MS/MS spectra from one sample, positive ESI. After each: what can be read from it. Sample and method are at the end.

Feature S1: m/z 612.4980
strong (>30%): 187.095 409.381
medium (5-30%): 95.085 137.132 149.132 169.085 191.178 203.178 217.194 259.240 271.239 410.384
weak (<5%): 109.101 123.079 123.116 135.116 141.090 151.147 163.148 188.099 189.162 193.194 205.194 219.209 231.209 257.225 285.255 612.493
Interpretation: Ion C39H66NO4+, likely [M+NH4]+ of C39H62O4; structure open. Confidence 0.87. Eluted at 18.0 min.
Assigned peaks: m/z 612.493 C39H66NO4+ precursor; m/z 409.381 C30H49+; m/z 271.239 C20H31+; m/z 259.240 C19H31+; m/z 257.225 C19H29+; m/z 217.194 C16H25+; m/z 205.194 C15H25+; m/z 187.095 C9H15O4+; m/z 169.085 C9H13O3+; m/z 151.147 C11H19+; m/z 137.132 C10H17+; m/z 109.101 C8H13+; m/z 95.085 C7H11+

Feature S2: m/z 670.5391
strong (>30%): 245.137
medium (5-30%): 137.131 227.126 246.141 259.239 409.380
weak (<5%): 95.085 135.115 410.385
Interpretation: Ranked ion formulas (unconfirmed): C42H72NO5+ 0.62. The first would be C42H68O5 as [M+NH4]+. Under C42H72NO5+: fragments: 409.380 C30H49+, 259.239 C19H31+, 245.137 C12H21O5+, 227.126 C12H19O4+, 137.131 C10H17+. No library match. Eluted at 18.0 min.

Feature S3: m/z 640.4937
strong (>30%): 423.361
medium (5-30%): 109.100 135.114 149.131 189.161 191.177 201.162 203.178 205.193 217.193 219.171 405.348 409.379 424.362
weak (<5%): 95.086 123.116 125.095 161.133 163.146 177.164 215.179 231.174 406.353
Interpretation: Ion C40H66NO5+, likely [M+NH4]+ of C40H62O5; structure open. Confidence 0.85. Eluted at 18.1 min.
Assigned peaks: m/z 423.361 C30H47O+; m/z 409.379 C30H49+; m/z 405.348 C30H45+; m/z 217.193 C16H25+; m/z 205.193 C15H25+; m/z 201.162 C15H21+; m/z 125.095 C8H13O+; m/z 109.100 C8H13+; m/z 95.086 C7H11+

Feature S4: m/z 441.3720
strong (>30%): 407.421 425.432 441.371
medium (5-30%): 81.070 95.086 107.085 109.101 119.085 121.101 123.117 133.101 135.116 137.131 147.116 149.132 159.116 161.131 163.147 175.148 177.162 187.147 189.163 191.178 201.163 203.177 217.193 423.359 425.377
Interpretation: The ion is C30H49O2+. Confidence 1.00. Eluted at 18.1 min.
Assigned peaks: m/z 441.371 C30H49O2+ precursor; m/z 423.359 C30H47O+ (loss of H2O); m/z 217.193 C16H25+; m/z 201.163 C15H21+; m/z 187.147 C14H19+; m/z 177.162 C13H21+; m/z 175.148 C13H19+; m/z 159.116 C12H15+; m/z 147.116 C11H15+; m/z 137.131 C10H17+; m/z 133.101 C10H13+; m/z 119.085 C9H11+; m/z 109.101 C8H13+; m/z 107.085 C8H11+; m/z 95.086 C7H11+; m/z 81.070 C6H9+

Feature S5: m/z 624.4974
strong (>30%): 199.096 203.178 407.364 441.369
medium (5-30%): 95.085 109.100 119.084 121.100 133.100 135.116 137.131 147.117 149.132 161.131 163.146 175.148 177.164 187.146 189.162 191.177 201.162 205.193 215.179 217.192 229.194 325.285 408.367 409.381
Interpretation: Ion C40H66NO4+, likely [M+NH4]+ of C40H62O4; structure open. Confidence 0.85. Eluted at 18.2 min.
Assigned peaks: m/z 441.369 C30H49O2+; m/z 409.381 C30H49+; m/z 407.364 C30H47+; m/z 325.285 C24H37+; m/z 229.194 C17H25+; m/z 215.179 C16H23+; m/z 205.193 C15H25+; m/z 201.162 C15H21+; m/z 199.096 C10H15O4+; m/z 187.146 C14H19+; m/z 177.164 C13H21+; m/z 175.148 C13H19+; m/z 147.117 C11H15+; m/z 137.131 C10H17+; m/z 133.100 C10H13+; m/z 119.084 C9H11+; m/z 109.100 C8H13+; m/z 95.085 C7H11+

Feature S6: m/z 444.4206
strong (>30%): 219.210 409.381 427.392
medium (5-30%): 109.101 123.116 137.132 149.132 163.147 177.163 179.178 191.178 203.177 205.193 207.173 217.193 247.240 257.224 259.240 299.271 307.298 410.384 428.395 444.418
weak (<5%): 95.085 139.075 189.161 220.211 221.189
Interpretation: The ion is C30H54NO+. A better scan would help confirm this. Confidence 0.96. Eluted at 18.2 min.
Assigned peaks: m/z 444.418 C30H54NO+ precursor; m/z 427.392 C30H51O+ (loss of NH3); m/z 409.381 C30H49+ (loss of H2O + NH3); m/z 307.298 C21H39O+; m/z 299.271 C22H35+; m/z 259.240 C19H31+; m/z 257.224 C19H29+; m/z 247.240 C18H31+; m/z 221.189 C15H25O+; m/z 219.210 C16H27+; m/z 217.193 C16H25+; m/z 207.173 C14H23O+; m/z 205.193 C15H25+; m/z 179.178 C13H23+; m/z 177.163 C13H21+; m/z 137.132 C10H17+; m/z 109.101 C8H13+; m/z 95.085 C7H11+

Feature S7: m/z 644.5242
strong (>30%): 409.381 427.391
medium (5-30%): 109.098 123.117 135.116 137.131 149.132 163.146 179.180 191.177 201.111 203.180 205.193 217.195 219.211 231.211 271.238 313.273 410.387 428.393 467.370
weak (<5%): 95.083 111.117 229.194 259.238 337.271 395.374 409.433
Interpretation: Ion C40H70NO5+, likely [M+NH4]+ of C40H66O5; structure open. Confidence 0.70. Eluted at 18.3 min.
Assigned peaks: m/z 467.370 C28H51O5+; m/z 427.391 C30H51O+; m/z 409.381 C30H49+; m/z 337.271 C21H37O3+; m/z 313.273 C19H37O3+; m/z 231.211 C17H27+; m/z 229.194 C17H25+; m/z 219.211 C16H27+; m/z 217.195 C16H25+; m/z 205.193 C15H25+; m/z 201.111 C10H17O4+; m/z 179.180 C13H23+; m/z 137.131 C10H17+; m/z 111.117 C8H15+

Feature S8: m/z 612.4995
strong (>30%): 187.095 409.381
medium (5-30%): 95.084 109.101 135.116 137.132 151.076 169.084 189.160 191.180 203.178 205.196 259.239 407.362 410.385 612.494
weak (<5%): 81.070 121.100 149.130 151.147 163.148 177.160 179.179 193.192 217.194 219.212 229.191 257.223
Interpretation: Ion C39H66NO4+, likely [M+NH4]+ of C39H62O4; structure open. Confidence 0.87. Eluted at 18.3 min.
Assigned peaks: m/z 612.494 C39H66NO4+ precursor; m/z 409.381 C30H49+; m/z 407.362 C30H47+; m/z 259.239 C19H31+; m/z 217.194 C16H25+; m/z 205.196 C15H25+; m/z 187.095 C9H15O4+; m/z 169.084 C9H13O3+; m/z 151.076 C9H11O2+; m/z 137.132 C10H17+; m/z 109.101 C8H13+; m/z 95.084 C7H11+

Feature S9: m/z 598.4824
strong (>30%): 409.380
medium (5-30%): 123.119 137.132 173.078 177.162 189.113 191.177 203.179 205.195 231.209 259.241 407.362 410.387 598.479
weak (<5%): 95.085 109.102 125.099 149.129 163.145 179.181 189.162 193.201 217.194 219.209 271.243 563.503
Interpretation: Ion C38H64NO4+, likely [M+NH4]+ of C38H60O4; structure open. Confidence 0.88. Eluted at 18.3 min.
Assigned peaks: m/z 598.479 C38H64NO4+ precursor; m/z 409.380 C30H49+; m/z 407.362 C30H47+; m/z 271.243 C20H31+; m/z 259.241 C19H31+; m/z 231.209 C17H27+; m/z 217.194 C16H25+; m/z 205.195 C15H25+; m/z 189.113 C9H17O4+; m/z 179.181 C13H23+; m/z 177.162 C13H21+; m/z 137.132 C10H17+; m/z 109.102 C8H13+; m/z 95.085 C7H11+

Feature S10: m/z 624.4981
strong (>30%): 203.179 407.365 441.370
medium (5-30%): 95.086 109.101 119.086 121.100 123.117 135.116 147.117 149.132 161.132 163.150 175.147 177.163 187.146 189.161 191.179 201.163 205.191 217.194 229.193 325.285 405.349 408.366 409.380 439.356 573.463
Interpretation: Ion C40H66NO4+, likely [M+NH4]+ of C40H62O4; structure open. Confidence 0.85. Eluted at 18.3 min.
Assigned peaks: m/z 441.370 C30H49O2+; m/z 439.356 C30H47O2+; m/z 409.380 C30H49+; m/z 407.365 C30H47+; m/z 405.349 C30H45+; m/z 325.285 C24H37+; m/z 229.193 C17H25+; m/z 217.194 C16H25+; m/z 201.163 C15H21+; m/z 187.146 C14H19+; m/z 177.163 C13H21+; m/z 175.147 C13H19+; m/z 147.117 C11H15+; m/z 119.086 C9H11+; m/z 109.101 C8H13+; m/z 95.086 C7H11+

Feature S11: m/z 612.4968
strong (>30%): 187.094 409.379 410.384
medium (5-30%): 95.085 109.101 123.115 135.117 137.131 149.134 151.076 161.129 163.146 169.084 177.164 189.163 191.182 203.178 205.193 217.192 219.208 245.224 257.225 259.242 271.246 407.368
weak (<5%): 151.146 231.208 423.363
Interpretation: Ion C39H66NO4+, likely [M+NH4]+ of C39H62O4; structure open. Confidence 0.86. Eluted at 18.3 min.
Assigned peaks: m/z 423.363 C30H47O+; m/z 409.379 C30H49+; m/z 407.368 C30H47+; m/z 259.242 C19H31+; m/z 257.225 C19H29+; m/z 245.224 C18H29+; m/z 231.208 C17H27+; m/z 219.208 C16H27+; m/z 217.192 C16H25+; m/z 205.193 C15H25+; m/z 187.094 C9H15O4+; m/z 177.164 C13H21+; m/z 169.084 C9H13O3+; m/z 151.146 C11H19+; m/z 151.076 C9H11O2+; m/z 137.131 C10H17+; m/z 109.101 C8H13+; m/z 95.085 C7H11+

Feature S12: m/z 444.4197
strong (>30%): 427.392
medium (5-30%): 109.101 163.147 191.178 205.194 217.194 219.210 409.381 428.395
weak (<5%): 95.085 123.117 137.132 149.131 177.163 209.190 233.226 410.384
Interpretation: Tentative composition C30H54NO+. A better scan would help confirm this. Confidence 0.89. Eluted at 18.3 min.
Assigned peaks: m/z 427.392 C30H51O+ (loss of NH3); m/z 409.381 C30H49+ (loss of H2O + NH3); m/z 233.226 C17H29+; m/z 219.210 C16H27+; m/z 217.194 C16H25+; m/z 209.190 C14H25O+; m/z 205.194 C15H25+; m/z 177.163 C13H21+; m/z 109.101 C8H13+; m/z 95.085 C7H11+
Chance of each structure for C30H50O [M+NH4]+: beta-amyrin, CC1(C)CCC2(C)CCC3(C)C(=CCC4C5(C)CCC(O)C(C)(C)C5CCC43C)C2C1 (0.18); CC(C)C1=C2CCC3(C)C(CCC4C5(C)CCC(O)C(C)(C)C5CCC43C)C2(C)CC1 (0.03); not listed (0.79)

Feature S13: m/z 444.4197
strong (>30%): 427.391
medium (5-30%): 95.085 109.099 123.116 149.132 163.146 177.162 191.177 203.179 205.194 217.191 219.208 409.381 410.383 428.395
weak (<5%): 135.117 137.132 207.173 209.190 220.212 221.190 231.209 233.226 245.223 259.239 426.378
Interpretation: The ion is C30H54NO+. A better scan would help confirm this. Confidence 0.94. Eluted at 18.4 min.
Assigned peaks: m/z 427.391 C30H51O+ (loss of NH3); m/z 409.381 C30H49+ (loss of H2O + NH3); m/z 259.239 C19H31+; m/z 233.226 C17H29+; m/z 219.208 C16H27+; m/z 209.190 C14H25O+; m/z 205.194 C15H25+; m/z 177.162 C13H21+; m/z 137.132 C10H17+; m/z 109.099 C8H13+; m/z 95.085 C7H11+
Chance of each structure for C30H50O [M+NH4]+: beta-amyrin, CC1(C)CCC2(C)CCC3(C)C(=CCC4C5(C)CCC(O)C(C)(C)C5CCC43C)C2C1 (0.18); CC(C)C1=C2CCC3(C)C(CCC4C5(C)CCC(O)C(C)(C)C5CCC43C)C2(C)CC1 (0.03); not listed (0.79)

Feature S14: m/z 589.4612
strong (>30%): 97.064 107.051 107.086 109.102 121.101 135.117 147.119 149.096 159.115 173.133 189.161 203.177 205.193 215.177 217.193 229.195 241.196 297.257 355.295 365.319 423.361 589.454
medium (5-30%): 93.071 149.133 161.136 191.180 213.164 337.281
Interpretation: Tentative composition C40H61O3+. A better scan would help confirm this. Confidence 0.81. Eluted at 18.4 min.
Assigned peaks: m/z 589.454 C40H61O3+ precursor; m/z 423.361 C30H47O+; m/z 365.319 C27H41+; m/z 355.295 C25H39O+; m/z 297.257 C22H33+; m/z 241.196 C18H25+; m/z 229.195 C17H25+; m/z 217.193 C16H25+; m/z 215.177 C16H23+; m/z 213.164 C16H21+; m/z 205.193 C15H25+; m/z 173.133 C13H17+; m/z 159.115 C12H15+; m/z 149.096 C10H13O+; m/z 109.102 C8H13+; m/z 107.086 C8H11+; m/z 97.064 C6H9O+; m/z 93.071 C7H9+

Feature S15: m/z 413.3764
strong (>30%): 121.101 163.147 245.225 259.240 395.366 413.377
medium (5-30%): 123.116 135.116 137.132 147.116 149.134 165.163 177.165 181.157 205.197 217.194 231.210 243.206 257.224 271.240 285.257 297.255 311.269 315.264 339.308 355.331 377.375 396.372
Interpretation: Ion C29H49O+, likely [M+H]+ of C29H48O; structure open. Confidence 0.84. Eluted at 18.4 min.
Assigned peaks: m/z 413.377 C29H49O+ precursor; m/z 395.366 C29H47+ (loss of H2O); m/z 355.331 C26H43+ (loss of C3H6O); m/z 339.308 C25H39+ (loss of C4H10O); m/z 315.264 C22H35O+ (loss of C7H14); m/z 311.269 C23H35+; m/z 297.255 C22H33+; m/z 285.257 C21H33+; m/z 271.240 C20H31+; m/z 259.240 C19H31+; m/z 257.224 C19H29+; m/z 245.225 C18H29+; m/z 231.210 C17H27+; m/z 217.194 C16H25+; m/z 205.197 C15H25+; m/z 181.157 C12H21O+; m/z 177.165 C13H21+; m/z 165.163 C12H21+; m/z 147.116 C11H15+; m/z 137.132 C10H17+
Chance of each structure for C29H48O [M+H]+: 24-Methylenelophenol, C=C(CCC(C)C1CCC2C3=CCC4C(C)C(O)CCC4(C)C3CCC21C)C(C)C (0.39); C=C(C)C1CCC2CCC3(C)C(CCC4C5(C)C(O)CCC(C)(C)C5CCC43C)C21 (0.03); not listed (0.58)

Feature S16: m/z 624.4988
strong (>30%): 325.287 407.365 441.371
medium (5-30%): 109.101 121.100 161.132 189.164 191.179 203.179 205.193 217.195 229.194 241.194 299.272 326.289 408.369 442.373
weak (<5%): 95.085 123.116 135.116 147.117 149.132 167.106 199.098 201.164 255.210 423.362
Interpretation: Ion C40H66NO4+, likely [M+NH4]+ of C40H62O4; structure open. Confidence 0.85. Eluted at 18.4 min.
Assigned peaks: m/z 441.371 C30H49O2+; m/z 407.365 C30H47+; m/z 325.287 C24H37+; m/z 299.272 C22H35+; m/z 241.194 C18H25+; m/z 229.194 C17H25+; m/z 217.195 C16H25+; m/z 205.193 C15H25+; m/z 147.117 C11H15+; m/z 109.101 C8H13+; m/z 95.085 C7H11+

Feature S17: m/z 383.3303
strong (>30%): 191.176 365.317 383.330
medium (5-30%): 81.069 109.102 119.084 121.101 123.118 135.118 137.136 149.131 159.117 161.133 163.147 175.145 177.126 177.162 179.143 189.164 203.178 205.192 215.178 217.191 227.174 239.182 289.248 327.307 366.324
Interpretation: The ion is C27H43O+. Confidence 0.99. Eluted at 18.5 min.
Assigned peaks: m/z 383.330 C27H43O+ precursor; m/z 365.317 C27H41+ (loss of H2O); m/z 327.307 C24H39+ (loss of C3H4O); m/z 239.182 C18H23+; m/z 215.178 C16H23+; m/z 179.143 C12H19O+; m/z 177.162 C13H21+; m/z 177.126 C12H17O+; m/z 159.117 C12H15+; m/z 119.084 C9H11+; m/z 109.102 C8H13+; m/z 81.069 C6H9+

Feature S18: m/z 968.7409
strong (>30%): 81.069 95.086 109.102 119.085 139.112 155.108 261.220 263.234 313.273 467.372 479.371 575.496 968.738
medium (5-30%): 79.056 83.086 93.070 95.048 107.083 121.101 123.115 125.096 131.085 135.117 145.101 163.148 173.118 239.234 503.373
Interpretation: Tentative composition C55H102NO12+. A better scan would help confirm this. Confidence 0.70. Eluted at 18.5 min.
Assigned peaks: m/z 968.738 C55H102NO12+ precursor; m/z 575.496 C37H67O4+; m/z 503.373 C31H51O5+; m/z 467.372 C28H51O5+; m/z 313.273 C19H37O3+; m/z 263.234 C18H31O+; m/z 261.220 C18H29O+; m/z 239.234 C16H31O+; m/z 173.118 C9H17O3+; m/z 145.101 C11H13+; m/z 139.112 C9H15O+; m/z 131.085 C10H11+; m/z 125.096 C8H13O+; m/z 119.085 C9H11+; m/z 109.102 C8H13+; m/z 95.086 C7H11+; m/z 95.048 C6H7O+; m/z 93.070 C7H9+; m/z 83.086 C6H11+; m/z 81.069 C6H9+

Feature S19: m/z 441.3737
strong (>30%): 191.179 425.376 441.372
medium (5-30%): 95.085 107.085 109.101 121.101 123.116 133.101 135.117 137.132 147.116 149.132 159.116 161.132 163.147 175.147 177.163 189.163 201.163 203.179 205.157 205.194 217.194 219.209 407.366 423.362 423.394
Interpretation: The ion is C30H49O2+. Confidence 1.00. Eluted at 18.5 min.
Assigned peaks: m/z 441.372 C30H49O2+ precursor; m/z 423.362 C30H47O+ (loss of H2O); m/z 219.209 C16H27+; m/z 217.194 C16H25+; m/z 205.194 C15H25+; m/z 205.157 C14H21O+; m/z 201.163 C15H21+; m/z 177.163 C13H21+; m/z 175.147 C13H19+; m/z 159.116 C12H15+; m/z 147.116 C11H15+; m/z 137.132 C10H17+; m/z 133.101 C10H13+; m/z 109.101 C8H13+; m/z 107.085 C8H11+; m/z 95.085 C7H11+

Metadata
Source given for the study: eudicotyledons
Mass spectrometer: Maxis II q-TOF
Preparation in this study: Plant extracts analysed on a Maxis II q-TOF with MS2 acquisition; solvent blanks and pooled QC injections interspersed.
Study: Various plant parts
Keywords: Euphorbia, LC-MS
